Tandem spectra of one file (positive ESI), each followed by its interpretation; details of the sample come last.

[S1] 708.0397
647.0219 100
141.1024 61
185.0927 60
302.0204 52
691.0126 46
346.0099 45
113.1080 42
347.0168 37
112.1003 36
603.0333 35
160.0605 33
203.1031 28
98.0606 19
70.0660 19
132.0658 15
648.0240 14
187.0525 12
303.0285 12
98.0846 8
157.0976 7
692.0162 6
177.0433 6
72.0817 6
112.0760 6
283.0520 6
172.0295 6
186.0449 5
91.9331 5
Precursor loses NH3 to 691.0126. Low-mass fragments fit 132.0658 C5H10NO3+, 113.1080 C6H13N2+, 72.0817 C4H10N+, 70.0660 C4H8N+. Commonly read as 70.0660 (proline immonium), though other structures fit. Retention time: 1.5 min.

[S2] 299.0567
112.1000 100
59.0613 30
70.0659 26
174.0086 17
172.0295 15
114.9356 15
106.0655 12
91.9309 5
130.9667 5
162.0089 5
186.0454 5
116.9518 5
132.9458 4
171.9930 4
Low-mass fragments fit 106.0655 C7H8N+, 70.0659 C4H8N+, 59.0613 C2H7N2+. Commonly read as 70.0659 (proline immonium), though other structures fit. Retention time: 1.5 min.

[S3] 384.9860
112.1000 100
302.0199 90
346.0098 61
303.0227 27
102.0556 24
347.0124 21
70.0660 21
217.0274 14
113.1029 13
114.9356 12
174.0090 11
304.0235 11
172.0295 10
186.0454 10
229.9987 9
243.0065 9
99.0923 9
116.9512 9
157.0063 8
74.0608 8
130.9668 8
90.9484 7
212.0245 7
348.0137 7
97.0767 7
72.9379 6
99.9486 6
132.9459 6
Probably not a sample metabolite as such: iron adduct ion, FeC13H13O10+. Estimated probability 0.71. Retention time: 1.6 min.

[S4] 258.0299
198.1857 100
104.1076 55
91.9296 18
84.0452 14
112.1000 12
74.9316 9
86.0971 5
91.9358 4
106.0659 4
Low-mass fragments fit 84.0452 C4H6NO+. Retention time: 1.6 min.

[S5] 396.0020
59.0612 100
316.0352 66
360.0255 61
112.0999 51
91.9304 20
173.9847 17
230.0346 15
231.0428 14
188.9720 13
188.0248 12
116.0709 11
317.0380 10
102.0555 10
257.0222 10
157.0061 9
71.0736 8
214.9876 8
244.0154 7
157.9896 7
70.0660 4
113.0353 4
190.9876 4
Precursor loses HCl to 360.0255, HPO3 to 316.0352. Low-mass fragments fit 116.0709 C5H10NO2+, 102.0555 C4H8NO2+, 59.0612 C2H7N2+. Retention time: 1.6 min.

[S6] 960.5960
89.0604 100 C4H9O2+
91.9317 50
133.0863 50 C6H13O3+
960.5907 30 C42H90NO22+ precursor
87.0446 30 C4H7O2+
943.5507 12
177.1123 10 C8H17O4+
320.7882 6
124.9103 5
95.0733 5
148.0697 5
144.1874 5
Likely formula C42H86O22 ([M+NH4]+, ion C42H90NO22+). Estimated probability 0.79. Retention time: 1.6 min.
Chance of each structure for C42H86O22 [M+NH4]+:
- OCCOCCOCCOCCOCCOCCOCCOCCOCCOCCOCCOCCOCCOCCOCCOCCOCCOCCOCCOCCOCCO: 43%
- none of these: 57%

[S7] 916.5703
89.0604 100 C4H9O2+
133.0863 55 C6H13O3+
916.5630 33 C40H86NO21+ precursor
87.0449 25 C4H7O2+
177.1125 21 C8H17O4+
899.5421 8 C40H83O21+ (NH3 lost)
91.9306 7
812.7191 5
456.8949 5
592.4426 4
268.8310 4
[M+NH4]+ of C40H82O21, probably OCCOCCOCCOCCOCCOCCOCCOCCOCCOCCOCCOCCOCCOCCOCCOCCOCCOCCOCCOCCO. Class: Organooxygen compounds. Estimated probability 0.75. Retention time: 1.6 min.
Chance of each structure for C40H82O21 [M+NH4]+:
- OCCOCCOCCOCCOCCOCCOCCOCCOCCOCCOCCOCCOCCOCCOCCOCCOCCOCCOCCOCCO: 75%
- none of these: 25%

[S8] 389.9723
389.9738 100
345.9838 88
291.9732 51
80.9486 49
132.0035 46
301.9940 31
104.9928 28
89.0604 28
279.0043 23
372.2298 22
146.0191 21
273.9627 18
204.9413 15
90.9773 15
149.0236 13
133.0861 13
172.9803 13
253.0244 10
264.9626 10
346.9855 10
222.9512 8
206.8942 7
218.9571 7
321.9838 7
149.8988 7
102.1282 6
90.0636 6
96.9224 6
Reads as inorganic or metal-containing ion. Estimated probability 0.80. Retention time: 1.7 min.

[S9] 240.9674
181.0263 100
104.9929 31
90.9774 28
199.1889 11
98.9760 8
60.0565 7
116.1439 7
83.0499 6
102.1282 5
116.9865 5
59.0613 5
Probably not a sample metabolite as such: salt cluster ion, C4H5O6Na4+. Estimated probability 0.92. Retention time: 1.7 min.

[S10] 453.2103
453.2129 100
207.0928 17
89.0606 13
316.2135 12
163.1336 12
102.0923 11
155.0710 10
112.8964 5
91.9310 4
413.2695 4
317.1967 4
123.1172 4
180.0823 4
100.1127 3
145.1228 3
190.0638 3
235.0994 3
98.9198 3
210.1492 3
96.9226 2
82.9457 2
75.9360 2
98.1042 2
Tentative composition C18H38KO10+. Another ion of the same compound would help confirm this. Retention time: 1.7 min.

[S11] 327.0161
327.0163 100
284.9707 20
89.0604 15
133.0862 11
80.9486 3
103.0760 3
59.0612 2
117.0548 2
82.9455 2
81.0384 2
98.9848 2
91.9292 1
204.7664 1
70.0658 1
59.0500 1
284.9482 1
Precursor loses C3H6 to 284.9707. Low-mass fragments fit 117.0548 C5H9O3+, 89.0604 C4H9O2+, 70.0658 C4H8N+, 59.0612 C2H7N2+, 59.0500 C3H7O+. Commonly read as 89.0604 (polyethylene glycol unit), though other structures fit. Retention time: 1.7 min.

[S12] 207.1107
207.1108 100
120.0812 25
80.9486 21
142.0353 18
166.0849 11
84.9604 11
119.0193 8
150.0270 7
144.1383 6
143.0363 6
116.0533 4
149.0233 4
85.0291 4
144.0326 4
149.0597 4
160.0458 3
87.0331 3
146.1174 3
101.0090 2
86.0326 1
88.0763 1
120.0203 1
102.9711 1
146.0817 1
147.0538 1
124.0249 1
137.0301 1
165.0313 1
Low-mass fragments fit 146.0817 C6H12NO3+, 88.0763 C4H10NO+, 85.0291 C4H5O2+. Retention time: 1.7 min.

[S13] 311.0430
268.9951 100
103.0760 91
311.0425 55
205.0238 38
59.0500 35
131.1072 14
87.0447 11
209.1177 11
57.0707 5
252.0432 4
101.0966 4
Low-mass fragments fit 87.0447 C4H7O2+, 59.0500 C3H7O+. Formula candidates: C12H12N2O6P+ (67% of fragment height). Retention time: 1.7 min.

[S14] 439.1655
207.0919 100
316.2119 16
235.0981 15
192.0818 14 C14H10N+
180.0807 12
208.0951 12
421.1550 11 C22H22ClN6O+ (H2O lost)
385.1768 11 C22H21N6O+ (H3ClO lost)
102.0919 10 C5H12NO+
206.0839 9
403.1438 8 C22H20ClN6+ (2 H2O lost)
375.1369 7
439.1668 6 C22H24ClN6O2+ precursor
169.0531 5 C8H10ClN2+
223.0865 5 C14H11N2O+
377.1287 5 C20H18ClN6+ (C2H6O2 lost)
190.0651 4
[M+H]+ of C22H23ClN6O2; a weak lead is CC(O)CCc1nc(Cl)c(CO)n1Cc1ccc(-c2ccccc2-c2nn[nH]n2)cc1 or something close to it. Estimated probability 0.52. Retention time: 1.7 min.
Chance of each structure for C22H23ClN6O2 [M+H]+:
- CC(O)CCc1nc(Cl)c(CO)n1Cc1ccc(-c2ccccc2-c2nn[nH]n2)cc1: 41%
- CCCC(O)c1nc(Cl)c(CO)n1Cc1ccc(-c2ccccc2-c2nn[nH]n2)cc1: 6%
- none of these: 53%

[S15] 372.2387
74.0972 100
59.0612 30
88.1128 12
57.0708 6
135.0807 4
Low-mass fragments fit 88.1128 C5H14N+, 74.0972 C4H12N+, 59.0612 C2H7N2+, 57.0708 C4H9+. Retention time: 1.8 min.

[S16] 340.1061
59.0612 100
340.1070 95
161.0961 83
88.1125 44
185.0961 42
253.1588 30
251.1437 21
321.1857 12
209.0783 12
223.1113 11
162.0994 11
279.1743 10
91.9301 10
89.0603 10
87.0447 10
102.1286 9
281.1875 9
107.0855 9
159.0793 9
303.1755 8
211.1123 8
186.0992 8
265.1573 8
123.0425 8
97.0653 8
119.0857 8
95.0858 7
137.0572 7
Low-mass fragments fit 119.0857 C9H11+, 102.1286 C6H16N+, 95.0858 C7H11+, 89.0603 C4H9O2+, 88.1125 C5H14N+, 87.0447 C4H7O2+, 59.0612 C2H7N2+. Retention time: 1.8 min.

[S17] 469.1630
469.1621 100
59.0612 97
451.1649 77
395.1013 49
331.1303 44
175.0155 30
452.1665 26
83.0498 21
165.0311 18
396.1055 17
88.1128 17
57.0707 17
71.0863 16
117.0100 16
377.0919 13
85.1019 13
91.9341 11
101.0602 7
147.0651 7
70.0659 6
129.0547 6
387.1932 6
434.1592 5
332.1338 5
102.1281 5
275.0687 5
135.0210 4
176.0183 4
Tentative composition C24H30KO7+. Another ion of the same compound would help confirm this. Retention time: 1.8 min.

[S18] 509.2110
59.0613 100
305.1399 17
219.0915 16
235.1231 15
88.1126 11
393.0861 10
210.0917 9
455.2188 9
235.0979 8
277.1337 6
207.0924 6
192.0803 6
Low-mass fragments fit 88.1126 C5H14N+, 59.0613 C2H7N2+. Retention time: 1.8 min.

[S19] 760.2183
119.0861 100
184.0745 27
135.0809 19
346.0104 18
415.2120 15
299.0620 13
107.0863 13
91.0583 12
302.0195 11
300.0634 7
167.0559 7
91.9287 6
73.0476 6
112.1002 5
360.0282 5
Low-mass fragments fit 119.0861 C9H11+, 107.0863 C8H11+. Retention time: 2.1 min.

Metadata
Organism: Homo sapiens
Instrument: Q-Exactive
Preparation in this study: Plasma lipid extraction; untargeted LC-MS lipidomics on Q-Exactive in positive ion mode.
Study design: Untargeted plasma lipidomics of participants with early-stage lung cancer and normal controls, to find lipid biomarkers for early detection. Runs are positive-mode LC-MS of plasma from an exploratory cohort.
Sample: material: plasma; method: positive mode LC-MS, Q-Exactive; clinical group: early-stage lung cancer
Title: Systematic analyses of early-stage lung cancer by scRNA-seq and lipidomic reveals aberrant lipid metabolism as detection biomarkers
